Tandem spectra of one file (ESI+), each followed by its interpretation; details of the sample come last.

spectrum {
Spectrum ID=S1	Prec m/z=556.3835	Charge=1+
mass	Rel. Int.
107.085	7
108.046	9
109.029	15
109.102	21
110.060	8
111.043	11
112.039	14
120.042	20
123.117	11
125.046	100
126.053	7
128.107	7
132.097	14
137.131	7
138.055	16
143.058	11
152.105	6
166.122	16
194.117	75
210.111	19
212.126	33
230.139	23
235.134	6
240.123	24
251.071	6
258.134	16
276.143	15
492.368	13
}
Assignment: Precursor loses CH2O2 + H2O to 492.368. Fragments with one fitting formula: 123.117 C9H15+, 109.102 C8H13+, 109.029 C6H5O2+. Observed at 12.0 min.

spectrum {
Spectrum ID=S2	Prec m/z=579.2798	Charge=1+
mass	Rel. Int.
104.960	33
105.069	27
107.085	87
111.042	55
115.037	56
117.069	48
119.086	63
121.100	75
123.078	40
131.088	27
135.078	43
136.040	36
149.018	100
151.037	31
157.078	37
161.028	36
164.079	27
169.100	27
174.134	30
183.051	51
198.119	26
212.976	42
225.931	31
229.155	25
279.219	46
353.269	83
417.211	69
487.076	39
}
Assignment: Fragment formulas: 353.269 C21H37O4+, 107.085 C8H11+. Ion formula probably C30H43O11+. Observed at 12.1 min.

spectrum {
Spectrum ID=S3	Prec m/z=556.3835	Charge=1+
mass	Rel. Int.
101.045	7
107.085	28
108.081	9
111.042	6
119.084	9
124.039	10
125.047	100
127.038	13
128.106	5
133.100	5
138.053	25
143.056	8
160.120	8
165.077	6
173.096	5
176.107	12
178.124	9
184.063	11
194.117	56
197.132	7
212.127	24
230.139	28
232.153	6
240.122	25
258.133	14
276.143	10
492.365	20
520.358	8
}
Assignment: Precursor loses CH2O2 + H2O to 492.365. Fragments with one fitting formula: 108.081 C7H10N+, 107.085 C8H11+. Observed at 12.0 min.

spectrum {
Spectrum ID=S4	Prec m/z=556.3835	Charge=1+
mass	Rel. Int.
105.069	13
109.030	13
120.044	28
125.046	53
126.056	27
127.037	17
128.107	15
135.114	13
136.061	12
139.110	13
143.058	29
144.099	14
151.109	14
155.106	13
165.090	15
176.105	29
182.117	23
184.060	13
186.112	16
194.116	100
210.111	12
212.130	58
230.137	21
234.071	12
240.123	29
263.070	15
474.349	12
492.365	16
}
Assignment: Precursor loses CH2O2 + H2O to 492.365. Fragments with one fitting formula: 126.056 C6H8NO2+, 105.069 C8H9+. Observed at 12.1 min.

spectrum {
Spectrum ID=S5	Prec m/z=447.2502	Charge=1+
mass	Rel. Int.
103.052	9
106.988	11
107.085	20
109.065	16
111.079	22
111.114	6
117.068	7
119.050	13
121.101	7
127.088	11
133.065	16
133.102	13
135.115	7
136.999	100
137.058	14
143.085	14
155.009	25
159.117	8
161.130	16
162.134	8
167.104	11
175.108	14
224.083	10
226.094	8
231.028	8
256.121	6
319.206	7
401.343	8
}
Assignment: Fragments with one fitting formula: 159.117 C12H15+, 127.088 C6H11N2O+. Observed at 12.0 min.

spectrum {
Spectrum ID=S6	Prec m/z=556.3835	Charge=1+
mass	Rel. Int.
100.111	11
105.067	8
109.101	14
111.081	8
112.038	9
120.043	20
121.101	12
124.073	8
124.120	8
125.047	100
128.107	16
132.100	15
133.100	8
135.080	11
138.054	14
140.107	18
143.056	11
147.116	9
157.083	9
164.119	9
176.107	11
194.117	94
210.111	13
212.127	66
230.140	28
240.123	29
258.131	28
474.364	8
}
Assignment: Fragments with one fitting formula: 111.081 C7H11O+, 109.101 C8H13+, 100.111 C6H14N+. Observed at 12.0 min.

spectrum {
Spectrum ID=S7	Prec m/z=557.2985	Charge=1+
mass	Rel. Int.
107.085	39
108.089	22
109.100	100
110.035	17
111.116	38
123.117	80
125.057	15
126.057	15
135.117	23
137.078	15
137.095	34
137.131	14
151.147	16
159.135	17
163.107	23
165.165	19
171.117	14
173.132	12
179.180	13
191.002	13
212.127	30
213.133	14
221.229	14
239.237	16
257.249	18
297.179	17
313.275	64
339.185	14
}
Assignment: Ion formula probably C25H49O11S+. This ion alone may not settle the call. Confidence 0.54. Observed at 12.1 min.

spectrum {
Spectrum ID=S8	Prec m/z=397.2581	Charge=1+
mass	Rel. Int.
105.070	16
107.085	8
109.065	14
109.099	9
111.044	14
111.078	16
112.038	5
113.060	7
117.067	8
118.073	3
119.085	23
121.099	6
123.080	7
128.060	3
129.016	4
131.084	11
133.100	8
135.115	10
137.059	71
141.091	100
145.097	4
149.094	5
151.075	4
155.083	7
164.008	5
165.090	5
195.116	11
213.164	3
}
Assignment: Fragment formulas: 141.091 C8H13O2+, 137.059 C8H9O2+. Ion formula probably C22H37O6+. Confidence 0.64. Observed at 12.1 min.
Ranked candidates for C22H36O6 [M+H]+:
- 4,6-di-O-acetyl hygrophorone A12, CCCCCCCCCCCCC(OC(C)=O)C1(O)C(=O)C=CC1OC(C)=O (38%)
- 1,4-di-O-acetyl hygrophorone E12, CCCCCCCCCCCCC(=O)C1(O)C(OC(C)=O)C=CC1OC(C)=O (10%)
- not listed (52%)

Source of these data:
Organism or sample type: Oldenlandia diffusa
MS platform: 6545 Q-TOF LC/MS
Preparation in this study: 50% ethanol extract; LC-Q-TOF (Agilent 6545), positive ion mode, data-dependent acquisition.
Study design: Herbal medicine extract of Oldenlandia diffusa (BHSSC) was prepared with 50% ethanol and profiled by LC-Q-TOF in positive ion mode. Five replicate data-dependent acquisition runs are provided with no comparison groups.
Material: herbal medicine (traditional Chinese medicine) extract
Extract: 50% ethanol
Title: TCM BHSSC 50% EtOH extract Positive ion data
